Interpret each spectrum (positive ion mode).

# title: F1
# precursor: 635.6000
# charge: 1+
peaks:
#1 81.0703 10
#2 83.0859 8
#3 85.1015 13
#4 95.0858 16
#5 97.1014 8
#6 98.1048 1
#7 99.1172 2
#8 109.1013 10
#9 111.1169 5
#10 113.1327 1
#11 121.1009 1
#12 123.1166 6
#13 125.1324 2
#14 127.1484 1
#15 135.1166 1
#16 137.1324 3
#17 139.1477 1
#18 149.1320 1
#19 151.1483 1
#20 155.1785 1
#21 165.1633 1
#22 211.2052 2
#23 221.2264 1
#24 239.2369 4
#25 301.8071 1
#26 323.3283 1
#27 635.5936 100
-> By mass alone: 109.1013 C8H13+, 95.0858 C7H11+, 85.1015 C6H13+. It comes off at 18.6 min. Energy setting: 25.

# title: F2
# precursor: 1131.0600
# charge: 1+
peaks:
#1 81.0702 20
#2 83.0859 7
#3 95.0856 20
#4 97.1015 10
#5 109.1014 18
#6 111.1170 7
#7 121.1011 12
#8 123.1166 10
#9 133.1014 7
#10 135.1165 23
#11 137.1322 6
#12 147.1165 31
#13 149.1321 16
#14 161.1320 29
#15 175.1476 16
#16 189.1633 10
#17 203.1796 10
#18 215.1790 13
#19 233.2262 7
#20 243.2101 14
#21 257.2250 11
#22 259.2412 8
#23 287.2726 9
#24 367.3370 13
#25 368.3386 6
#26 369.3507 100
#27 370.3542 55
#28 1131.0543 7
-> By mass alone: 161.1320 C12H17+, 147.1165 C11H15+, 135.1165 C10H15+. It comes off at 18.7 min. Energy setting: 25.

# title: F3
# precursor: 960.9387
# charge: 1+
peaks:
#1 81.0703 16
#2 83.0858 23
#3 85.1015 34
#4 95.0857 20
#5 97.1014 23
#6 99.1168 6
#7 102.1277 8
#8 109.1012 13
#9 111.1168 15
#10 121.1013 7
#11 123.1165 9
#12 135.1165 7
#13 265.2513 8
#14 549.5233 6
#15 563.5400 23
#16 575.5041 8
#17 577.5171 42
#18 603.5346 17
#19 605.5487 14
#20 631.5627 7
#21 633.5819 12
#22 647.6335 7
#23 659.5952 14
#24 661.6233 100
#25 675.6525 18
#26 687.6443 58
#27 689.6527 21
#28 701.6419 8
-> By mass alone: 97.1014 C7H13+, 85.1015 C6H13+, 83.0858 C6H11+. It comes off at 18.7 min. Energy setting: 25.

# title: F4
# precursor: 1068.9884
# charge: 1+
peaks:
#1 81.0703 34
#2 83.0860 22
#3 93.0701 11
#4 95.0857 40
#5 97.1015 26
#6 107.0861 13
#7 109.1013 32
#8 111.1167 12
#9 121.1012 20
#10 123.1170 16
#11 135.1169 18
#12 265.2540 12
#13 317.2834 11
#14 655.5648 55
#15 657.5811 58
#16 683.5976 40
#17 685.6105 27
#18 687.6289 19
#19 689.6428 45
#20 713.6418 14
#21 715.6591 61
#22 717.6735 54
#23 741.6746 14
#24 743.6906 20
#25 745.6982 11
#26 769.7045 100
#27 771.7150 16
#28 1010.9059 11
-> The ion is C69H130NO6+. Likely class: Glycerolipids. It comes off at 18.7 min. Energy setting: 25.

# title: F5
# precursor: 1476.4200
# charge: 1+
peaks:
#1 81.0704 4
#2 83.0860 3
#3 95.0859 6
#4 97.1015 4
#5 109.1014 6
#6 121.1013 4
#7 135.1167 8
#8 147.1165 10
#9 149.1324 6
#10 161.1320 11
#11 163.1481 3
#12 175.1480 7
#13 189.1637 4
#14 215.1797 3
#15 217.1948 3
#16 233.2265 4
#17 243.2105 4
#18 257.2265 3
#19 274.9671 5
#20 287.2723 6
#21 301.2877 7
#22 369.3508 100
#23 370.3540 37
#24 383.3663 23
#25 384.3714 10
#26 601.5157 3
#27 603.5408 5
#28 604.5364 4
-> By mass alone: 161.1320 C12H17+, 147.1165 C11H15+, 135.1167 C10H15+. It comes off at 18.7 min. Energy setting: 25.

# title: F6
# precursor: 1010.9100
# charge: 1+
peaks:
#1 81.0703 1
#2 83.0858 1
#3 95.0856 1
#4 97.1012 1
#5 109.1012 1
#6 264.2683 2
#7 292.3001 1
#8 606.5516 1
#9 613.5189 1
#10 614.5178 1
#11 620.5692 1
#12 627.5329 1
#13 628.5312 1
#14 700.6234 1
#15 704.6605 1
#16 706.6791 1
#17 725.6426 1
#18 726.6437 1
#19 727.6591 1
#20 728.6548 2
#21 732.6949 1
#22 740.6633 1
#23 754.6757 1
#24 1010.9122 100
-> Tentative composition C65H120NO6+. It comes off at 18.8 min. Energy setting: 25.

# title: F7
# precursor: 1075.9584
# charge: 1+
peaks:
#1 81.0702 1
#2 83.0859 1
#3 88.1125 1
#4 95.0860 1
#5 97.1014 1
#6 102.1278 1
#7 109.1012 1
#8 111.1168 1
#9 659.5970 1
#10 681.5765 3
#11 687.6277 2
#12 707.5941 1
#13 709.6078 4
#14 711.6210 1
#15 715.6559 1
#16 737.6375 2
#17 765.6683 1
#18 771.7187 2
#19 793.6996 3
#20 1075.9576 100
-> The ion is C69H128NaO6+. Another ion of the same compound would help confirm this. It comes off at 18.8 min. Energy setting: 25.

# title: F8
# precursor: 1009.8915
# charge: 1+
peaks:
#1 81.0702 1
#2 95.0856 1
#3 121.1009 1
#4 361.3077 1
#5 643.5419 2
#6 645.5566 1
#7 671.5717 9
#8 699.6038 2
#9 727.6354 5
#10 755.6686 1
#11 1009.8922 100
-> By mass alone: 121.1009 C9H13+, 95.0856 C7H11+, 81.0702 C6H9+. It comes off at 18.8 min. Energy setting: 25.

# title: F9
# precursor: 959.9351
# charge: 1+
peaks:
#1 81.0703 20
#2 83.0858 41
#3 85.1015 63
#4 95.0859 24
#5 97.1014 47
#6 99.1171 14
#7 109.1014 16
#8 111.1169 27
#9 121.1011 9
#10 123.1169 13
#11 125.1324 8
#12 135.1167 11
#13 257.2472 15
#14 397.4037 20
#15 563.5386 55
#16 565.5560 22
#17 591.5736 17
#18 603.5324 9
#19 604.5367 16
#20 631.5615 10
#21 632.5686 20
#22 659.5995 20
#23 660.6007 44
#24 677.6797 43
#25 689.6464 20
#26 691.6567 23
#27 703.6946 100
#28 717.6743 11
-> Tentative composition C63H123O5+. It comes off at 19.0 min. Energy setting: 25.

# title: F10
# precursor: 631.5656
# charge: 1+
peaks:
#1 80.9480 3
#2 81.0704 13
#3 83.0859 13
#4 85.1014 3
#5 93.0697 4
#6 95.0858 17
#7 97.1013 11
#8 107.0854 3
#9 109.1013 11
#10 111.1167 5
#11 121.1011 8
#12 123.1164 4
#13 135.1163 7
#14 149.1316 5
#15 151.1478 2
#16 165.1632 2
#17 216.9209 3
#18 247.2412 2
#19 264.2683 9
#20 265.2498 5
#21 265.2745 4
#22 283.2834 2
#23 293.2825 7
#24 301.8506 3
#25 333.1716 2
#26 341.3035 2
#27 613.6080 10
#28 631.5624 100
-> Candidate ion formulas, none certain: C41H75O4+ (59% of fragment height). If right, neutral C41H74O4, [M+H]+. By mass alone: 95.0858 C7H11+, 83.0859 C6H11+, 81.0704 C6H9+. It comes off at 19.3 min. Energy setting: 25.

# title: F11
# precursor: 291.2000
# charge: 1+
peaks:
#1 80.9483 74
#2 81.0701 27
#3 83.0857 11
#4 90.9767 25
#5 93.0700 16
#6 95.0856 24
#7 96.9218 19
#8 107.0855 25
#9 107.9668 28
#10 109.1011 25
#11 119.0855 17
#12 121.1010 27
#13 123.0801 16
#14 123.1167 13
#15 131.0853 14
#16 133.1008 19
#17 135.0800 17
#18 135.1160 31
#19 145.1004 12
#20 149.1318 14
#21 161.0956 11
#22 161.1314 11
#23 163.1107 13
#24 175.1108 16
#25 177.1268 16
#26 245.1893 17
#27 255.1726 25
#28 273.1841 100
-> By mass alone: 83.0857 C6H11+, 81.0701 C6H9+. It comes off at 19.3 min. Energy setting: 25.

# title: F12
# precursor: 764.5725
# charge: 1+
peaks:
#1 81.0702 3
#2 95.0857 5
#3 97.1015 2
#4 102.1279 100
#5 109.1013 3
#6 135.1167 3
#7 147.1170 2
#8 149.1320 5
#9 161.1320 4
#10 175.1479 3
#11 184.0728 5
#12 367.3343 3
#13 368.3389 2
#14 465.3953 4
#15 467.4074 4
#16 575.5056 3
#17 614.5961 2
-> By mass alone: 102.1279 C6H16N+, 95.0857 C7H11+. It comes off at 19.4 min. Energy setting: 25.

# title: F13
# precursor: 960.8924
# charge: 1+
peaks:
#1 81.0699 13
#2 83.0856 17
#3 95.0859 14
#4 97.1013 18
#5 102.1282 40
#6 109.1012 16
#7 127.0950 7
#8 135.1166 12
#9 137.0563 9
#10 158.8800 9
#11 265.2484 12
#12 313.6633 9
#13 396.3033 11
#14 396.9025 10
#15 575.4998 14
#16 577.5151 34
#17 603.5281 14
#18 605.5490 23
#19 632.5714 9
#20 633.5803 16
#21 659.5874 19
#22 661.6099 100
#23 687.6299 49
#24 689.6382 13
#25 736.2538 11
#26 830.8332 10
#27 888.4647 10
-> The ion is C61H118NO6+. It comes off at 19.6 min. Energy setting: 25.

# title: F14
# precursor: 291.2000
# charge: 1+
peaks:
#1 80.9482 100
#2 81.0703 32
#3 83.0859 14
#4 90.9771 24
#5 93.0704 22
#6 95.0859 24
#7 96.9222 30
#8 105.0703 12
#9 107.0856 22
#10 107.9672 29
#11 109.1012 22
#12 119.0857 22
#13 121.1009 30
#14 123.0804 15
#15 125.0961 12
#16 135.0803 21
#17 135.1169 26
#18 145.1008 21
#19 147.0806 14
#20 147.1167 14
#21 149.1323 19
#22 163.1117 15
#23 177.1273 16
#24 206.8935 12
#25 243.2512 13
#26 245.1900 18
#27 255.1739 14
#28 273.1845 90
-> By mass alone: 83.0859 C6H11+, 81.0703 C6H9+. It comes off at 20.2 min. Energy setting: 25.

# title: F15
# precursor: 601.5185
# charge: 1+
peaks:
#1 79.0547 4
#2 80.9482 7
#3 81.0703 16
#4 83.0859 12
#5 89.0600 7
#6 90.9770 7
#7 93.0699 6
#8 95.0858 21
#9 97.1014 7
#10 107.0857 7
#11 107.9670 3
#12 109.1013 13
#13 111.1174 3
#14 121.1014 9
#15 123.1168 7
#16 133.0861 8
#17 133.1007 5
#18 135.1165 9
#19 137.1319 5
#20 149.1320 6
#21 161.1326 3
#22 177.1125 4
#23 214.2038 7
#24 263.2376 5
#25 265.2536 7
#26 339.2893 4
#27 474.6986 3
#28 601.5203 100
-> C39H69O4+; most likely C39H70O5 as [M+H-H2O]+. No structure assigned. Likely class: Glycerolipids. It comes off at 20.5 min. Energy setting: 25.

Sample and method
Source: Homo sapiens
MS platform: ABI Sciex 6600 TripleTOF
Study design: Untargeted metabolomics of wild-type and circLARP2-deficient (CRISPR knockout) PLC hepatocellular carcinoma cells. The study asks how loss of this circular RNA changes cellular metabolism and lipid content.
Genotype: circLARP2 knockout
Material: Cultured cells
Strain: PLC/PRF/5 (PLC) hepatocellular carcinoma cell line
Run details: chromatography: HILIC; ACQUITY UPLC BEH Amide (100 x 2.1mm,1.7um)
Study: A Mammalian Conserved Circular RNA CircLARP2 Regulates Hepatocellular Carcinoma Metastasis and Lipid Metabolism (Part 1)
